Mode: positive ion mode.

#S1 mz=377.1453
377.1453|100.0 (C17H21N4O6+ (precursor)),362.2062|4.4,359.1457|5.9,349.0880|4.8,319.1087|5.6,285.1313|6.4,273.1181|5.4 (C10H17N4O5+),252.0911|3.8,244.0877|4.1,243.0873|57.3 (C12H11N4O2+ (piece *n1c2nc(=O)[nH]c(=O)c-2nc2cc(C)c(C)cc21)),231.0761|3.8 (C12H11N2O3+),216.0782|10.1 (C13H12O3+•),215.0976|5.0,214.1244|4.0,200.0813|11.8 (C11H10N3O+),198.0656|13.6 (C11H8N3O+),196.1113|4.0 (C14H14N+),190.0956|6.7,173.1300|6.4,173.0863|3.9,172.0865|36.5 (C10H10N3+),160.0397|7.8 (C9H6NO2+),155.1111|3.9,147.1121|5.8 (C6H15N2O2+),142.0651|6.4 (C10H8N+),141.1004|5.5,120.0785|3.8,107.0472|6.5 (C5H5N3+•)
-> Likely Riboflavin, Cc1cc2nc3c(=O)[nH]c(=O)nc-3n(CC(O)C(O)C(O)CO)c2cc1C (C17H20N4O6, [M+H]+). Class: Pteridines and derivatives. Estimated probability 0.81. tR 3.3 min.
Structure candidates for C17H20N4O6 [M+H]+, most likely first: Riboflavin, Cc1cc2nc3c(=O)[nH]c(=O)nc-3n(CC(O)C(O)C(O)CO)c2cc1C: 0.81; Cc1cc2nc3[nH]c(=O)n(CC(O)C(O)C(O)CO)c(=O)c3nc2cc1C: 0.05; not listed: 0.14

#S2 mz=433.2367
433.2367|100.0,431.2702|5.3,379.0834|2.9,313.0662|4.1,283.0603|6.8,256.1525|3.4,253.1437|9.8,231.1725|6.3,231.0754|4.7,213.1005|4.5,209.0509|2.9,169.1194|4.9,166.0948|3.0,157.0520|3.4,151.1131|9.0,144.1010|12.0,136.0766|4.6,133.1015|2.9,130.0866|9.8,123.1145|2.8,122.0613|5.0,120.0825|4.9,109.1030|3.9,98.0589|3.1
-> Low-mass fragments fit 133.1015 C10H13+, 130.0866 C6H12NO2+. No confident formula. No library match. tR 3.7 min.

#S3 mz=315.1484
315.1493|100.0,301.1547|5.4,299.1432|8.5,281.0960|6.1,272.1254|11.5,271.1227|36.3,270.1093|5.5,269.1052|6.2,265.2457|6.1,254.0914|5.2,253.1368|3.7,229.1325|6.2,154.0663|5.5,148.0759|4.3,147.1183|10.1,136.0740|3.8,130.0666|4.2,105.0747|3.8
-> Tentative composition C21H19N2O+. This scan alone may not settle the call. tR 4.2 min.

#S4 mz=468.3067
468.3062|100.0 (C24H42N3O6+ (precursor)),466.2921|2.1,422.2983|6.1 (C23H40N3O4+ loss of CH2O2),404.2850|2.8,372.2021|1.3,277.2152|2.7 (C18H29O2+),179.1508|1.4,166.0859|2.1 (C9H12NO2+),157.0798|2.5,156.0768|9.9 (C6H10N3O2+),155.1005|2.2,148.1110|1.4 (C10H14N+),147.1169|2.2 (C11H15+),135.1190|2.4,133.0241|1.5 (C3H5N2O4+),125.0966|2.3 (C8H13O+),124.0995|2.0,111.0728|5.4,110.0717|28.9 (C5H8N3+),109.0721|1.3,107.0888|1.6,95.0616|2.3
-> Tentative composition C24H42N3O6+. Class: Carboxylic acids and derivatives. Estimated probability 0.84. tR 4.3 min.
Structure candidates for C24H41N3O6 [M+H]+, most likely first: CCCCCCCCC1OOC(CCCCCCCC(=O)NC(Cc2cnc[nH]2)C(=O)O)O1 (in silico): 0.11; not listed: 0.89

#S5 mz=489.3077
489.3120|6.1,453.4027|3.3,374.2554|3.3,355.1149|3.0,308.1001|3.7,301.1134|3.3,281.1033|3.2,255.1080|5.0 (C10H15N4O4+),247.1398|5.7 (C9H19N4O4+),244.1739|14.3,243.1700|100.0 (C12H23N2O3+),219.1530|5.3,164.1081|5.1,146.1172|10.3 (C7H16NO2+),120.0802|12.0 (C8H10N+),103.0534|4.1 (C8H7+)
-> C26H41N4O5+; most likely C26H40N4O5 as [M+H]+. No structure assigned. Class: Polypeptides. Estimated probability 0.90. tR 4.3 min.
Structure candidates for C26H40N4O5 [M+H]+, most likely first: COC(=O)C(CC(C)C)NC(=O)C1CCCN1C(=O)C(Cc1ccccc1)NC(=O)C(N)C(C)C (in silico): 0.17; not listed: 0.83

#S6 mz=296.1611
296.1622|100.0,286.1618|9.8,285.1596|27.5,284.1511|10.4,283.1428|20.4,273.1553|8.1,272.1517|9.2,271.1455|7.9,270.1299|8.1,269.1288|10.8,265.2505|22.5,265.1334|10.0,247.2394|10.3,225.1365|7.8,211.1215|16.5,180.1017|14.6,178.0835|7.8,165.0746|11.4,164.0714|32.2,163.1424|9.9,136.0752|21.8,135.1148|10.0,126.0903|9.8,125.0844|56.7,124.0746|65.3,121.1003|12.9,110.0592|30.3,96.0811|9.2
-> Low-mass fragments fit 121.1003 C9H13+, 96.0811 C6H10N+. No confident formula. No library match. tR 4.3 min.

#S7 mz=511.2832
511.2838|100.0 (C26H43N2O6S+ (precursor)),382.2052|3.5 (C20H32NO4S+),331.1912|3.1 (C20H27O4+),295.2266|2.7 (C18H31O3+),274.1108|3.5 (C12H20NO4S+),271.2196|2.5 (C15H31N2S+),242.1382|2.6 (C12H20NO4+),187.1428|3.7 (C9H19N2O2+),187.1005|2.5,172.0763|2.5 (C11H10NO+),169.1015|2.5 (C13H13+),159.1157|3.0 (C12H15+),145.1004|3.4 (C11H13+),144.1026|18.6 (C7H14NO2+),135.1201|2.5,132.0106|3.2 (C4H6NO2S+),131.0850|4.0 (C10H11+),130.0840|6.2,121.0990|4.2,120.0841|3.5 (C5H14NS+),119.0856|2.7 (C9H11+),117.0701|3.9 (C9H9+),97.0343|2.6
-> C26H43N2O6S+; most likely C26H42N2O6S as [M+H]+. No structure assigned. This scan alone may not settle the call. Estimated probability 0.71. tR 4.5 min.
Structure candidates for C26H42N2O6S [M+H]+, most likely first: Leukotriene d4 methyl ester, CCCCCC=CCC=CC=CC=CC(SCC(N)C(=O)NCC(=O)O)C(O)CCCC(=O)OC: 0.25; not listed: 0.75

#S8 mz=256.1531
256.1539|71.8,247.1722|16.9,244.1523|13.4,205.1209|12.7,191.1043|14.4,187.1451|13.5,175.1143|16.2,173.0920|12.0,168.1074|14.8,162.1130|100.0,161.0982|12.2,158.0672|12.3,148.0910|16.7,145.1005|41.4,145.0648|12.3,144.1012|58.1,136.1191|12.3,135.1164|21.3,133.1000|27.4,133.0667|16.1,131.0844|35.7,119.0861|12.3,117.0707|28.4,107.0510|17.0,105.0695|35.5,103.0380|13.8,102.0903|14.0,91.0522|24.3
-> Low-mass fragments fit 162.1130 C7H16NO3+, 135.1164 C10H15+, 119.0861 C9H11+, 105.0695 C8H9+, 103.0380 C4H7O3+. No confident formula. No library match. tR 4.5 min.

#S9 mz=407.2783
407.2787|10.1 (C24H39O5+ (precursor)),390.2690|31.0,389.2683|72.7 (C24H37O4+ loss of H2O),372.2584|12.6,371.2573|71.2 (C24H35O3+ loss of 2 H2O),354.2505|34.3,353.2467|100.0 (C24H33O2+ loss of 3 H2O),336.2412|15.3,335.2367|10.2 (C24H31O+ loss of H8O4),325.2513|27.3 (C23H33O+ loss of CH6O4),308.2437|10.0,307.2415|24.0 (C23H31+),267.1720|10.1,243.1377|14.6,213.1646|29.7,199.1479|13.7 (C15H19+),197.1311|12.7 (C15H17+),183.1154|12.3,171.1177|15.4,160.1209|11.8,159.1153|23.2,147.1161|13.6 (C11H15+),145.0992|12.0,135.1152|10.9,133.1016|9.6 (C10H13+),131.0840|12.0,119.0855|11.2 (C9H11+),107.0848|11.4 (C8H11+)
-> Tentatively 3-alpha-7-beta-12-keto, CC(CCC(=O)O)C1CCC2C3C(O)CC4CC(O)CCC4(C)C3CC(=O)C12C (C24H38O5, [M+H]+). Class: Steroids and steroid derivatives. This scan alone may not settle the call. Estimated probability 0.53. tR 4.6 min.
Structure candidates for C24H38O5 [M+H]+, most likely first: 3-alpha-7-beta-12-keto, CC(CCC(=O)O)C1CCC2C3C(O)CC4CC(O)CCC4(C)C3CC(=O)C12C: 0.53; 3alpha,12beta-Dihydroxy-11-oxo-5beta-cholan-24-oic Acid, CC(CCC(=O)O)C1CCC2C3CCC4CC(O)CCC4(C)C3C(=O)C(O)C12C: 0.04; CC(CCC(=O)O)C1CC(=O)C2C3CCC4CC(O)CCC4(C)C3CC(O)C12C: 0.04; not listed: 0.39

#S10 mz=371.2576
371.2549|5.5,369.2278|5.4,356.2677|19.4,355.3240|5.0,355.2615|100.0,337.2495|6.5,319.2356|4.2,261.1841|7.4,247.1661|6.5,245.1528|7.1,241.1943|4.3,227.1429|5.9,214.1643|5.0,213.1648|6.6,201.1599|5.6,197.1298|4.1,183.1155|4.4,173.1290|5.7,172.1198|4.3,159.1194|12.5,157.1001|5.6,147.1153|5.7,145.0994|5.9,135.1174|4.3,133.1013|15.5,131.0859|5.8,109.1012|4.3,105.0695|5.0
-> Composition C24H35O3+; not identified further. This scan alone may not settle the call. tR 4.7 min.

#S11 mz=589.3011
589.3021|100.0 (C33H41N4O6+ (precursor)),587.2852|43.8,467.2311|4.0,466.2307|9.9 (C26H32N3O5+),465.2236|19.4 (C26H31N3O5+•),464.2172|34.1 (C26H30N3O5+),463.2119|6.1 (C28H31O6+),462.2014|13.3 (C26H28N3O5+),447.2164|3.0 (C28H31O5+),422.2362|5.6 (C29H30N2O+•),421.2365|8.1,406.2114|16.4 (C24H28N3O3+),405.2057|9.2 (C26H29O4+),404.1952|9.4 (C24H26N3O3+),403.1929|4.0,392.1971|11.9 (C23H26N3O3+),390.1809|7.3 (C23H24N3O3+),349.2100|7.6,348.2065|16.9 (C22H26N3O+),347.1922|5.6,346.1913|25.6 (C22H24N3O+),344.1741|9.8 (C22H22N3O+),343.1633|4.2 (C19H23N2O4+),334.1853|2.8,333.1842|12.1 (C23H25O2+),331.1680|4.2 (C23H23O2+),299.1362|7.1 (C14H21NO6+•),297.1246|4.3
-> C33H41N4O6+; most likely C33H40N4O6 as [M+H]+. No structure assigned. Class: Tetrapyrroles and derivatives. Estimated probability 0.97. tR 4.7 min.
Structure candidates for C33H40N4O6 [M+H]+, most likely first: CC=C1C(=Cc2[nH]c(C=C3N=C(CC4NC(=O)C(CC)=C4C)C(C)=C3CCC(=O)O)c(CCC(=O)O)c2C)NC(=O)C1C (in silico): 0.11; not listed: 0.89

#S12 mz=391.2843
391.2900|6.9,374.2764|9.6,373.2742|32.3 (C24H37O3+ loss of H2O),371.2548|5.5,356.2660|30.2,355.2633|100.0 (C24H35O2+ loss of 2 H2O),353.2458|7.2,337.2502|19.7 (C24H33O+ loss of 3 H2O),301.2144|4.6 (C20H29O2+ loss of C4H10O2),261.1833|8.0 (C17H25O2+),259.1679|4.5 (C17H23O2+),241.1941|5.0 (C18H25+),213.1628|13.0 (C16H21+),207.1376|5.4 (C13H19O2+),199.1458|6.0,197.1330|4.8 (C15H17+),189.1623|5.0,173.1322|10.7 (C13H17+),171.1156|10.0 (C13H15+),161.1343|8.3,159.1171|9.2 (C12H15+),149.1332|4.8,147.1179|7.8,145.1006|16.1 (C11H13+),133.1007|6.9 (C10H13+),131.0856|4.6 (C10H11+),119.0857|5.2 (C9H11+),105.0672|6.1
-> Likely cholic acid, CC(CCC(=O)O)C1CCC2C3C(O)CC4CC(O)CCC4(C)C3CC(O)C12C or a close isomer (C24H40O5, [M+H-H2O]+). Class: Steroids and steroid derivatives. Estimated probability 0.75. tR 4.7 min.
Structure candidates, most likely first: cholic acid, CC(CCC(=O)O)C1CCC2C3C(O)CC4CC(O)CCC4(C)C3CC(O)C12C as [M+H-H2O]+: 0.36; CC(CCC(=O)O)C1CCC2C3CCC4CC(O)CCC4(C)C34OC4CC12C as [M+H]+: 0.04; 3beta-Hydroxy-11-oxo-5beta-cholan-24-oic Acid, CC(CCC(=O)O)C1CCC2C3CCC4CC(O)CCC4(C)C3C(=O)CC12C as [M+H]+: 0.04; CC(CCC(=O)O)C1CCC2C3C(O)CC4CC(O)CCC4(C)C3C(O)CC12C as [M+H-H2O]+: 0.04; 3alpha,12alpha,15alpha-Trihydroxy-5beta-cholan-24-oic Acid, CC(CCC(=O)O)C1CC(O)C2C3CCC4CC(O)CCC4(C)C3CC(O)C12C as [M+H-H2O]+: 0.04; not listed: 0.48

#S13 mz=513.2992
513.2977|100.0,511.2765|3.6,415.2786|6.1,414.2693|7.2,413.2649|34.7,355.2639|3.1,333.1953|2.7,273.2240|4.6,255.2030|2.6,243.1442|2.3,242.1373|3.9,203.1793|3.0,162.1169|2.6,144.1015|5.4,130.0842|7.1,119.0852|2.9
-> Low-mass fragments fit 144.1015 C7H14NO2+, 119.0852 C9H11+. No confident formula. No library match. tR 4.7 min.

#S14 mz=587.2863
587.2853|100.0 (C33H39N4O6+ (precursor)),465.2141|8.5,464.2138|9.3,463.2089|35.7,462.2018|38.8 (C26H28N3O5+),445.2030|7.4 (C31H27NO2+•),419.2194|4.3,405.1982|5.2,404.1961|23.6 (C24H26N3O3+),403.1844|6.8 (C21H27N2O6+),392.1913|5.3 (C20H28N2O6+•),391.1833|5.0,390.1787|11.6 (C23H24N3O3+),361.2106|8.2,360.2059|26.5 (C23H26N3O+),355.2611|5.8,347.2026|5.3,346.1873|8.8 (C19H26N2O4+•),345.1796|7.1,344.1752|14.6 (C22H22N3O+),343.1638|6.7 (C19H23N2O4+),331.1689|11.7 (C23H23O2+),330.1581|4.1 (C21H20N3O+),299.1365|4.3 (C14H21NO6+•),297.1208|6.3 (C14H19NO6+•),295.1113|4.1 (C22H15O+),167.0911|7.2 (C6H15O5+),147.1122|4.2 (C6H15N2O2+)
-> C33H39N4O6+; most likely C33H38N4O6 as [M+H]+. No structure assigned. Class: Tetrapyrroles and derivatives. Estimated probability 0.88. tR 4.8 min.
Structure candidates for C33H38N4O6 [M+H]+, most likely first: C=CC1=C(C)C(=O)NC1=CC1=NC(=Cc2[nH]c(CC3NC(=O)C(CC)=C3C)c(C)c2CCC(=O)O)C(CCC(=O)O)=C1C (in silico): 0.12; not listed: 0.88

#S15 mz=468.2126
468.2119|100.0 (C25H30N3O6+ (precursor)),465.3029|9.7,448.3048|5.0,433.3366|7.1,415.3203|7.9,409.1961|6.4,408.1891|10.7 (C23H26N3O4+ loss of C2H4O2),393.1643|7.2,391.1778|6.0 (C24H25NO4+•),380.2792|4.8,355.1407|5.0 (C20H21NO5+•),343.2572|5.9,343.1240|7.1,334.1465|5.3 (C24H18N2+•),323.1028|8.2 (C18H15N2O4+),299.1374|11.7 (C17H19N2O3+),293.1405|5.0 (C19H19NO2+•),284.1199|7.8 (C21H16O+•),283.1042|5.1 (C13H17NO6+•),271.1089|15.7 (C18H13N3+•),244.1164|6.6 (C11H18NO5+),240.1268|8.4,213.1657|4.9,166.0860|5.0 (C9H12NO2+),160.1161|5.6,149.1346|7.7
-> Tentative composition C25H30N3O6+. Estimated probability 0.52. tR 4.8 min.

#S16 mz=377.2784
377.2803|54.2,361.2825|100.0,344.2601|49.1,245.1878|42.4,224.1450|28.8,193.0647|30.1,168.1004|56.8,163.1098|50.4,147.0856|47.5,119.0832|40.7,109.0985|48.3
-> Tentative composition C22H37N2O3+. This scan alone may not settle the call. tR 4.8 min.

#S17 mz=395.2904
395.2897|100.0 (C22H39N2O4+ (precursor)),379.2888|8.7,378.2815|25.0,377.2794|80.6 (C22H37N2O3+ loss of H2O),360.2701|11.3,359.2666|24.5,330.2431|7.6 (C21H32NO2+ loss of CH7NO2),255.1733|6.2,245.1909|6.2,227.1774|4.8,213.1262|5.5 (C15H17O+),203.1084|5.6,185.0958|5.3 (C13H13O+),176.0725|5.2,175.1104|6.4 (C12H15O+),175.0740|12.2,171.1128|9.7 (C8H15N2O2+),165.0917|6.3,164.0771|5.2,163.0735|12.7,161.0934|15.6,147.0801|11.2 (C10H11O+),145.0617|5.1,136.0733|4.9,135.0807|9.0 (C9H11O+),133.0646|5.3 (C9H9O+),129.0709|4.7,123.0445|7.4 (C7H7O2+)
-> Tentative composition C22H39N2O4+. This ion alone may not settle the call. Estimated probability 0.71. tR 4.8 min.

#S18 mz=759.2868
759.2859|100.0 (C39H43N4O12+ (precursor)),742.2676|10.2,741.2775|7.0 (C39H41N4O11+ loss of H2O),679.2749|7.8,625.2612|17.2,585.2727|6.6,584.2578|31.4 (C30H38N3O9+),583.2544|43.4 (C33H35N4O6+),566.2445|7.2 (C37H32N3O3+),565.2506|7.0,523.2276|9.1,475.1685|6.4,474.1587|8.9 (C20H28NO12+),473.1472|7.4 (C30H21N2O4+),459.3131|8.8,437.3208|8.0,379.2861|9.7,340.1416|5.0,339.1377|6.2,299.1373|11.4 (C17H19N2O3+),298.1252|13.7,297.1228|68.2 (C17H17N2O3+),285.1205|11.5 (C13H19NO6+•),279.1111|10.5 (C17H15N2O2+),271.1082|5.0 (C15H15N2O3+),254.1405|6.0,253.0975|7.0 (C15H13N2O2+),137.0602|4.7 (C8H9O2+)
-> C39H43N4O12+; most likely C39H42N4O12 as [M+H]+. No structure assigned. Class: Tetrapyrroles and derivatives. Estimated probability 0.76. tR 4.8 min.

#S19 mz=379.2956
379.2955|66.1 (C22H39N2O3+ (precursor)),363.2926|5.4,362.2877|29.3,361.2851|100.0 (C22H37N2O2+ loss of H2O),345.2585|2.8,344.2577|12.2 (C22H34NO2+ loss of H2O + NH3),290.2112|2.9,273.1849|5.3,245.1880|4.4,227.1789|2.4,185.0963|2.4,175.1093|4.1,175.0746|7.6 (C11H11O2+),165.0901|2.5,165.0710|2.5,164.0731|3.4,163.0746|4.5 (C10H11O2+),161.0934|3.5,157.1004|2.3,151.0737|4.2,147.0790|4.6,145.1010|3.2,143.0839|2.8,135.0785|3.0,133.0628|3.2,123.1161|2.7,123.0850|2.4,119.0846|2.3
-> Tentative composition C22H39N2O3+. This scan alone may not settle the call. Estimated probability 0.78. tR 4.9 min.

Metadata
Organism: Homo sapiens
MS platform: maXis
Study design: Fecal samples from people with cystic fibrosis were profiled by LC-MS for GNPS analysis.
Material: feces
Clinical group: cystic fibrosis
Study: CF Fecal study
